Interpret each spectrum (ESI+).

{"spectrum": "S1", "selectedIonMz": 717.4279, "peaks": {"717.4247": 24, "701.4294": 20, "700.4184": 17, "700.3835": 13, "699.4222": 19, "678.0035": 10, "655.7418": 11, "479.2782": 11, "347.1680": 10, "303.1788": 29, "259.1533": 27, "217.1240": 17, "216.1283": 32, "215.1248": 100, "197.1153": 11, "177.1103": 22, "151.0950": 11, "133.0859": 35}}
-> Composition C33H65O16+; not identified further. A better scan would help confirm this. It comes off at 239 s.

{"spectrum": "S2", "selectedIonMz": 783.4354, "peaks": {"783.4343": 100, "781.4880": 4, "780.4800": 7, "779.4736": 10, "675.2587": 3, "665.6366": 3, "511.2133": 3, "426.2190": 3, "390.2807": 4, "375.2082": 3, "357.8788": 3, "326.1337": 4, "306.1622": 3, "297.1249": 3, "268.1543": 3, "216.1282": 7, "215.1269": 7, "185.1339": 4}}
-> Composition C35H68NaO17+; not identified further. Another ion of the same compound would help confirm this. It comes off at 242 s.

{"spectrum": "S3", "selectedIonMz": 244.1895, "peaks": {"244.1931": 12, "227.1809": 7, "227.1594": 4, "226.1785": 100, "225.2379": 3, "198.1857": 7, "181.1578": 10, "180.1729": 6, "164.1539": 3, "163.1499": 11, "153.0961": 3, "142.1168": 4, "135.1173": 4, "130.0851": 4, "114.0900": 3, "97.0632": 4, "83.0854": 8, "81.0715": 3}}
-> [M+H]+ of C13H25NO3; a weak lead is N-Undecanoylglycine, CCCCCCCCCCC(=O)NCC(=O)O or something close to it. A better scan would help confirm this. It comes off at 244 s.
Annotated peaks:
- m/z 244.1931 C13H26NO3+ precursor
- m/z 226.1785 C13H24NO2+
- m/z 198.1857 C12H24NO+
- m/z 181.1578 C12H21O+
- m/z 130.0851 C6H12NO2+
- m/z 83.0854 C6H11+
Candidates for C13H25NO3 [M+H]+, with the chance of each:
- N-Undecanoylglycine, CCCCCCCCCCC(=O)NCC(=O)O, p=0.35
- something else, p=0.65

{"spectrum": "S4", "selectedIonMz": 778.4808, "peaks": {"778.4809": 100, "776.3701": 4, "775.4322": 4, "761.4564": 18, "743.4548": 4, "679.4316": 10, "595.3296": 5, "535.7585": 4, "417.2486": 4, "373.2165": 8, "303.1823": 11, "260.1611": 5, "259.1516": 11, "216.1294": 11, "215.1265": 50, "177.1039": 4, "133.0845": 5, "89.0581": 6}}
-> Composition C35H72NO17+; not identified further. A better scan would help confirm this. It comes off at 241 s.
Annotated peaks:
- m/z 778.4809 C35H72NO17+ precursor
- m/z 417.2486 C21H37O8+
- m/z 373.2165 C26H29O2+
- m/z 303.1823 C18H25NO3+•
- m/z 215.1265 C11H19O4+

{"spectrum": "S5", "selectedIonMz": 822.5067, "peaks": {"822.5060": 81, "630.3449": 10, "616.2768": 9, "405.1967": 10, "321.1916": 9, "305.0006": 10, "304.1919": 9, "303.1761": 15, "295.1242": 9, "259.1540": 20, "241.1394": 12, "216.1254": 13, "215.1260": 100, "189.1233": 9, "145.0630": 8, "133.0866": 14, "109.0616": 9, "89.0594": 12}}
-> Composition C37H76NO18+; not identified further. A better scan would help confirm this. It comes off at 243 s.

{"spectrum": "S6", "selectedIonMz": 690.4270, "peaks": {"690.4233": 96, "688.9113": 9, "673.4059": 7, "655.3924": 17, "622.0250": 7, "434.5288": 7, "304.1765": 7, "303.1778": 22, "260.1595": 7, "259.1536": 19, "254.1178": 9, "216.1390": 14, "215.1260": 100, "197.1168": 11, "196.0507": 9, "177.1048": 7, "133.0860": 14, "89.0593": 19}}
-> C31H64NO15+; most likely C31H60O15 as [M+NH4]+. No structure assigned. A better scan would help confirm this. It comes off at 238 s.
Annotated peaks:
- m/z 690.4233 C31H64NO15+ precursor
- m/z 655.3924 C31H59O14+
- m/z 304.1765 C14H26NO6+
- m/z 303.1778 C15H27O6+
- m/z 259.1536 C13H23O5+
- m/z 254.1178 C16H16NO2+
- m/z 216.1390 C14H18NO+
- m/z 197.1168 C11H17O3+
- m/z 133.0860 C6H13O3+
- m/z 89.0593 C4H9O2+
Candidates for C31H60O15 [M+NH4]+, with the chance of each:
- O=C(O)CCCCCCCC(=O)OCCOCCOCCOCCOCCOCCOCCOCCOCCOCCOCCO (in silico), p=0.16
- something else, p=0.84

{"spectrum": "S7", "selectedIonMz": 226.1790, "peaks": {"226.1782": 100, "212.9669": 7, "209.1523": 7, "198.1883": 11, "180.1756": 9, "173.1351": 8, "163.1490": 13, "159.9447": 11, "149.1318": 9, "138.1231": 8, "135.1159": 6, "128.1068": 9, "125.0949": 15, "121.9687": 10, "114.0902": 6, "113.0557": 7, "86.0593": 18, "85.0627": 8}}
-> Composition C13H24NO2+; not identified further. A better scan would help confirm this. It comes off at 245 s.

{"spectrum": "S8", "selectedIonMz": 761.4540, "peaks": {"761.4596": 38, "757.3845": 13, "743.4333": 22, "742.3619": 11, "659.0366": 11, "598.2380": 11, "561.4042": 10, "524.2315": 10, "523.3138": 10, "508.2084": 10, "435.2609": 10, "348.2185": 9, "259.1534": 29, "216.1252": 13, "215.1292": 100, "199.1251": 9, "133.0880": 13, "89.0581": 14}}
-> Composition C35H69O17+; not identified further. A better scan would help confirm this. It comes off at 241 s.

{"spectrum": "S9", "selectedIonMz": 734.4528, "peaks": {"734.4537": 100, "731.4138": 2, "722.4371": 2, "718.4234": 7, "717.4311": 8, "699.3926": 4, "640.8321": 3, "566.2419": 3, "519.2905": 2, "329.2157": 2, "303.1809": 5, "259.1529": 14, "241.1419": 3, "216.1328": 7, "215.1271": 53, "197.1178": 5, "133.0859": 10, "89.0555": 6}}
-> C33H68NO16+; most likely C33H64O16 as [M+NH4]+. No structure assigned. It comes off at 239 s.
Annotated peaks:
- m/z 734.4537 C33H68NO16+ precursor
- m/z 718.4234 C32H64NO16+
- m/z 303.1809 C15H27O6+
- m/z 259.1529 C13H23O5+
- m/z 241.1419 C13H21O4+
- m/z 215.1271 C11H19O4+
- m/z 197.1178 C11H17O3+
- m/z 133.0859 C6H13O3+
Candidates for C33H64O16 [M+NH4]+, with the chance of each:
- O=C(O)CCCCCCCC(=O)OCCOCCOCCOCCOCCOCCOCCOCCOCCOCCOCCOCCO (in silico), p=0.19
- something else, p=0.81

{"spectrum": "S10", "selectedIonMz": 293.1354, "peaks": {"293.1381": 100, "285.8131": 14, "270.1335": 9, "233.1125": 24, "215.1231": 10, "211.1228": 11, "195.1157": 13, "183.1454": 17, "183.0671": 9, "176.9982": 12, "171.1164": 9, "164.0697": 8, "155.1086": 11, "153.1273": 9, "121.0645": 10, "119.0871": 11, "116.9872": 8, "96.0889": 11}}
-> Small ions: 153.1273 C10H17O+. It comes off at 250 s.

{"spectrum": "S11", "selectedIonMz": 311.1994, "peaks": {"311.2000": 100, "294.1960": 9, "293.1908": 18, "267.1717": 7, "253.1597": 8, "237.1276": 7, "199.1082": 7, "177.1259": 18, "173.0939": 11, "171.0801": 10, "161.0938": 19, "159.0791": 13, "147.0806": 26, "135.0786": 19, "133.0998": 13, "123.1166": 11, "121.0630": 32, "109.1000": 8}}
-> Composition C21H27O2+; not identified further. A better scan would help confirm this. It comes off at 246 s.

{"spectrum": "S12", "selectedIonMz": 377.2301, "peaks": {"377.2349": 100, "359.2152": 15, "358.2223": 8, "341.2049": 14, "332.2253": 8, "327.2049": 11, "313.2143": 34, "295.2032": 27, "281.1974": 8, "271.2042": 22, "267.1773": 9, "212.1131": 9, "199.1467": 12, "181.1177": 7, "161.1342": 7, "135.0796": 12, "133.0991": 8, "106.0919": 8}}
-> Precursor loses CH2O2 + H2O to 313.2143. It comes off at 238 s.

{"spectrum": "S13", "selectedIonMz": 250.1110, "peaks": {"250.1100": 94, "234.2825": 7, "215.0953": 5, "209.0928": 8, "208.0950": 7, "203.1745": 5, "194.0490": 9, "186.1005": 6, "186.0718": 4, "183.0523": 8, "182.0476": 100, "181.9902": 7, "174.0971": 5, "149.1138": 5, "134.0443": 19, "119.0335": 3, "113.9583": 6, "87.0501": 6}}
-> Candidate ion formulas, none certain: C10H20NO4S+ 0.20. Precursor loses C5H8 to 182.0476. It comes off at 242 s.

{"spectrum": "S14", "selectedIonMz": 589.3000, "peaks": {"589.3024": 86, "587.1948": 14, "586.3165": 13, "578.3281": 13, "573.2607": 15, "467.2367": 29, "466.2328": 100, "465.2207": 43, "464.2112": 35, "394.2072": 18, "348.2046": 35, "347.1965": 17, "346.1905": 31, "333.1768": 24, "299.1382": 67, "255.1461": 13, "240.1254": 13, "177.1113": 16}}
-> Ion formula probably C33H41N4O6+. Likely class: Tetrapyrroles and derivatives. A better scan would help confirm this. It comes off at 251 s.
Annotated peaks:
- m/z 466.2328 C26H32N3O5+
- m/z 464.2112 C30H28N2O3+•
- m/z 394.2072 C20H30N2O6+•
- m/z 348.2046 C22H26N3O+
- m/z 347.1965 C19H27N2O4+
- m/z 346.1905 C22H24N3O+
- m/z 333.1768 C13H25N4O6+
- m/z 299.1382 C17H19N2O3+
- m/z 240.1254 C15H16N2O+•

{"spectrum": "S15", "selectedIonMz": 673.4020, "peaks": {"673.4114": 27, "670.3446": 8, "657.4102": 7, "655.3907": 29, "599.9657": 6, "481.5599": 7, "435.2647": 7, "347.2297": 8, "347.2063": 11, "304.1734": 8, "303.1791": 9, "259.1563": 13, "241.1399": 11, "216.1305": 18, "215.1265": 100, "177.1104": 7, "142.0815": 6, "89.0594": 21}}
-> Ion formula probably C31H61O15+. A better scan would help confirm this. It comes off at 237 s.
Annotated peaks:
- m/z 655.3907 C31H59O14+
- m/z 347.2063 C17H31O7+
- m/z 303.1791 C15H27O6+
- m/z 215.1265 C11H19O4+
- m/z 89.0594 C4H9O2+

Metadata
Source: Homo sapiens
Instrument: maXis impact HD
Preparation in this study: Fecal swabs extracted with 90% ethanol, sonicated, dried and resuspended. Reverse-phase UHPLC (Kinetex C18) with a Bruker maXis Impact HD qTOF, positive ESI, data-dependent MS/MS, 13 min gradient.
Material: stool (fecal swab)
Extract: 90% ethanol-water
Method: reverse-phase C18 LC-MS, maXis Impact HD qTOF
Study: American Gut Phase 1 - Metabolomics
Keywords: human, stool, fecal, metabolome
